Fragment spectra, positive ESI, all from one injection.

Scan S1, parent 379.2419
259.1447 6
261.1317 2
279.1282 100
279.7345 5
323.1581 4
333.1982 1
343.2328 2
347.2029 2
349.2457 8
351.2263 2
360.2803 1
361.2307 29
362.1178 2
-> Mass differences fit H2O to 361.2307. Candidate ion formulas, none certain: C17H35N2O7+, score 0.56. Top candidate: [M+H]+ of C17H34N2O7. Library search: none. Observed at 721 s.

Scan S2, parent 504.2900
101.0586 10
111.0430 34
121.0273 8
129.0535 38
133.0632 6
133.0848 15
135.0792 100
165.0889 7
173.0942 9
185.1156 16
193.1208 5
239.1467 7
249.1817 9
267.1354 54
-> Small ions: 135.0792 C9H11O+, 133.0848 C6H13O3+, 129.0535 C6H9O3+, 111.0430 C6H7O2+. No formula scored well. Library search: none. Observed at 722 s.

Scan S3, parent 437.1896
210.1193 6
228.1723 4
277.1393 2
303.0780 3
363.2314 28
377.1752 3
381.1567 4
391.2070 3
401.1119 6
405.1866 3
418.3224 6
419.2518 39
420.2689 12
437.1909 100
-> Best ion formula, uncertain: C24H30NaO6+. A better scan would help confirm this. Observed at 706 s.

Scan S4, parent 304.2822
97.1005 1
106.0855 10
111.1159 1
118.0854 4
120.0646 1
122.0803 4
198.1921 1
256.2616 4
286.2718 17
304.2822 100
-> Mass differences fit H2O to 286.2718. [M+H]+ of C17H37NO3; a weak lead is N,N-bis(2-hydroxyethyl)tridecan-1-amine oxide, CCCCCCCCCCCCC[N+]([O-])(CCO)CCO or something close to it. Observed at 708 s.
Ranked candidates for C17H37NO3 [M+H]+: N,N-bis(2-hydroxyethyl)tridecan-1-amine oxide, CCCCCCCCCCCCC[N+]([O-])(CCO)CCO: 68%; none of these: 32%

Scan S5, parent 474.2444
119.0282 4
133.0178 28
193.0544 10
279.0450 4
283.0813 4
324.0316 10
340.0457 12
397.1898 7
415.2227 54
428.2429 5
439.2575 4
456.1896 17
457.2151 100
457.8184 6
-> Best ion formula, uncertain: C26H36NO7+. Much of the strong signal is not assigned to this ion. Observed at 692 s.

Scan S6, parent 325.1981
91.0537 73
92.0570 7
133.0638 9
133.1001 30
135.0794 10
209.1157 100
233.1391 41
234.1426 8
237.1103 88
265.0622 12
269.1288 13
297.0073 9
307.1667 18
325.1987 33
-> C18H29O5+; most likely C18H28O5 as [M+H]+. No structure assigned. A better scan would help confirm this. Observed at 714 s.

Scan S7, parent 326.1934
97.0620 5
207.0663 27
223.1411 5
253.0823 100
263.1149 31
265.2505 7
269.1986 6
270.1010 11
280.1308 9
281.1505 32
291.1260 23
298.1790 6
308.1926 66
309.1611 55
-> Ion formula C17H28NO5+; adduct and structure open. A better scan would help confirm this. Much of the strong signal is not assigned to this ion. Observed at 690 s.

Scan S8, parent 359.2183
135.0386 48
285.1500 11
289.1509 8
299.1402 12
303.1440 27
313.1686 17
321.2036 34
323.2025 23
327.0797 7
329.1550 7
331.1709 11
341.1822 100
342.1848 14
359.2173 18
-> Best ion formula, uncertain: C22H31O4+. A better scan would help confirm this. Much of the strong signal is not assigned to this ion. Observed at 724 s.

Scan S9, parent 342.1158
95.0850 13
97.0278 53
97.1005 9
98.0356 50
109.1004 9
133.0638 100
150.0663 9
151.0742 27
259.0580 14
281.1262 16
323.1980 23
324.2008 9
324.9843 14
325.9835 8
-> Small ions: 109.1004 C8H13+, 97.1005 C7H13+, 97.0278 C5H5O2+, 95.0850 C7H11+. Candidate ion formulas, none certain: C15H20NO8+, score 0.47. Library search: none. Observed at 734 s.

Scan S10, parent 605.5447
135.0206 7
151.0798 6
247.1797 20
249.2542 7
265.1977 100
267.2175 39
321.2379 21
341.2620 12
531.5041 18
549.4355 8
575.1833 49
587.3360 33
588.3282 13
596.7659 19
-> Ion formula C39H73O4+; adduct and structure open. A better scan would help confirm this. Observed at 712 s.

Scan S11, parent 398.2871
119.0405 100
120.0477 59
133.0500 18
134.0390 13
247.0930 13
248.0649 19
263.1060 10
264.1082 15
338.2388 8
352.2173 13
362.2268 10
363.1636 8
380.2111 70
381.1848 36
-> Best ion formula, uncertain: C22H40NO5+. A better scan would help confirm this. Much of the strong signal is not assigned to this ion. Observed at 731 s.

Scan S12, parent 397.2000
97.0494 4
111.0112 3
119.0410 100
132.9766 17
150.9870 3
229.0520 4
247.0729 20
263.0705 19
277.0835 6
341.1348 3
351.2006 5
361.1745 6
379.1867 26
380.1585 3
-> Best ion formula, uncertain: C22H26FN4O2+. A better scan would help confirm this. Much of the strong signal is not assigned to this ion. Observed at 734 s.

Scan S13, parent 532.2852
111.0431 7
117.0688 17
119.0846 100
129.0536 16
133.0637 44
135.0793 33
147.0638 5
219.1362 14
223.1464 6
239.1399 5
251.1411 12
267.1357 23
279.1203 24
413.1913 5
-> Small ions: 135.0793 C9H11O+, 129.0536 C6H9O3+, 119.0846 C9H11+, 117.0688 C9H9+, 111.0431 C6H7O2+. Candidate ion formulas, none certain: C29H42NO8+, score 0.69. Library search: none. Observed at 717 s.

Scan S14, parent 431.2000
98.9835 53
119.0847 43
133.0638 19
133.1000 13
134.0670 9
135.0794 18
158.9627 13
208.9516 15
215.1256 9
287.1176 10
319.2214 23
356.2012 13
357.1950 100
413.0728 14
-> Best ion formula, uncertain: C22H32NaO7+. A better scan would help confirm this. Observed at 701 s.

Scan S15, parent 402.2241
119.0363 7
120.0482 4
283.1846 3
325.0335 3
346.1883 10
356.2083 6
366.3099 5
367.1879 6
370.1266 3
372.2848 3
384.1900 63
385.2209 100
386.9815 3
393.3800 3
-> Best ion formula, uncertain: C23H32NO5+. Observed at 680 s.

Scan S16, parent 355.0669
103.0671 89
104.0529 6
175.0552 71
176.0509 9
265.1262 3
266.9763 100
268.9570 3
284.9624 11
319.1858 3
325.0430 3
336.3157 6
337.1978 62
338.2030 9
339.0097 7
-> Likely siloxane background ion. A better scan would help confirm this. Observed at 684 s.

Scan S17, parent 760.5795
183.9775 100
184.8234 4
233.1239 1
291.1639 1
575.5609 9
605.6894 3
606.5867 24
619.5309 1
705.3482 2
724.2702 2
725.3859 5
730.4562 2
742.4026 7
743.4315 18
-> Likely the lipid PC 34:1 (C42H82NO8P, [M+H]+). Observed at 736 s.

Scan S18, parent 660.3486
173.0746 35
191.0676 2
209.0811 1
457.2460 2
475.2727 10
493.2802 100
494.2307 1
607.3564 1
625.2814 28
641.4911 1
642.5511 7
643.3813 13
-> Ion formula C39H50NO8+; adduct and structure open. Class: Benzene and substituted derivatives. A better scan would help confirm this. Observed at 698 s.

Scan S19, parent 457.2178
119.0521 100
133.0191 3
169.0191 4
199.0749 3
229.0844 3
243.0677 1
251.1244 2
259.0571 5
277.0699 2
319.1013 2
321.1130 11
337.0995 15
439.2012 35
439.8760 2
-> Best ion formula, uncertain: C26H33O7+. This ion alone may not settle the call. Much of the strong signal is not assigned to this ion. Observed at 687 s.

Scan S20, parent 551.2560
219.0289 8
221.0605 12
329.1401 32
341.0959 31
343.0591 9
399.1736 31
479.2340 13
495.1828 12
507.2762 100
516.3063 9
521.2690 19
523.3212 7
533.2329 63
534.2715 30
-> Best ion formula, uncertain: C30H40NaO8+. Observed at 678 s.

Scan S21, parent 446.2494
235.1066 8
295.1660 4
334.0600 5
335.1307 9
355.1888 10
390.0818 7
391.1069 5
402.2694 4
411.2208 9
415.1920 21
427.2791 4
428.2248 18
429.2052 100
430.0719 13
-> Best ion formula, uncertain: C25H36NO6+. A better scan would help confirm this. Much of the strong signal is not assigned to this ion. Observed at 713 s.

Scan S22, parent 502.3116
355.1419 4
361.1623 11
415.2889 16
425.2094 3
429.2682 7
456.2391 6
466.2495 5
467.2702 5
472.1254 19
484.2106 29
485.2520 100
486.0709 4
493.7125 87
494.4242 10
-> Best ion formula, uncertain: C29H44NO6+. A better scan would help confirm this. Much of the strong signal is not assigned to this ion. Observed at 727 s.

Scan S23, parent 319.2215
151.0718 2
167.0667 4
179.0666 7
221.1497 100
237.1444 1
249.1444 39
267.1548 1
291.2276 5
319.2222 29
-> C18H32NaO3+; most likely C18H32O3 as [M+Na]+. No structure assigned. A better scan would help confirm this. Observed at 747 s.

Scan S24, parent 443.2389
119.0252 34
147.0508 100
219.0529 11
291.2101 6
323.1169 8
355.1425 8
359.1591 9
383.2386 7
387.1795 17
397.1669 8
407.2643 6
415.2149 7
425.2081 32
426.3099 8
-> Best ion formula, uncertain: C26H35O6+. A better scan would help confirm this. Much of the strong signal is not assigned to this ion. Observed at 742 s.

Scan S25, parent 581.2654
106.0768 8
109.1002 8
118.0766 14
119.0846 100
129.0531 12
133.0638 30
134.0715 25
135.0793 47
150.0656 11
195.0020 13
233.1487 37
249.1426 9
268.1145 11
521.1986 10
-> Small ions: 135.0793 C9H11O+, 119.0846 C9H11+, 109.1002 C8H13+. No formula scored well. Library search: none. Observed at 709 s.

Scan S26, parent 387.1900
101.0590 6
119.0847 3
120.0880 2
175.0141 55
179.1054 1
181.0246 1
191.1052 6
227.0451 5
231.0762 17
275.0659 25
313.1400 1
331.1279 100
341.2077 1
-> Mass differences fit C4H8 to 331.1279. Small ions: 101.0590 C5H9O2+. Candidate ion formulas, none certain: C19H32O6P+, score 0.60. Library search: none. Observed at 677 s.

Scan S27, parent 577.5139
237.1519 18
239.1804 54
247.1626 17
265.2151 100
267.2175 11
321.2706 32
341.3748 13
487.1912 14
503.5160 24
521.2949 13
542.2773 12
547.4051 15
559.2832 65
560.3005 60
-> Mass differences fit C2H2O3 to 503.5160. Best ion formula, uncertain: C37H69O4+. Observed at 685 s.

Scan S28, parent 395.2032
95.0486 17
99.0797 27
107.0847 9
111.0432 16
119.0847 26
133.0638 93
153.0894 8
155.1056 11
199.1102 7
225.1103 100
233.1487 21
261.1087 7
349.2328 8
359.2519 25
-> Small ions: 155.1056 C9H15O2+, 119.0847 C9H11+, 111.0432 C6H7O2+, 99.0797 C6H11O+, 95.0486 C6H7O+. No formula scored well. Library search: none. Observed at 732 s.

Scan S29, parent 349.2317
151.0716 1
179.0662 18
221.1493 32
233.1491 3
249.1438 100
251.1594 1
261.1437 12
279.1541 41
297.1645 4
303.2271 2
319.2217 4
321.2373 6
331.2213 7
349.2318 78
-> Candidate ion formulas, none certain: C19H34NaO4+, score 0.37. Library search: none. Observed at 745 s.

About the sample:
Source: Homo sapiens
Mass spectrometer: LTQ Orbitrap Velos
Preparation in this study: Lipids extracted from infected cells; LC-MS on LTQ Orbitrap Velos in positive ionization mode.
Dose: MOI 5
Material: cells
Method: lipidomics, positive ionization, LTQ Orbitrap Velos
Treatment: mock infection
Time: 24 h post-infection
Strain: 2B4
Data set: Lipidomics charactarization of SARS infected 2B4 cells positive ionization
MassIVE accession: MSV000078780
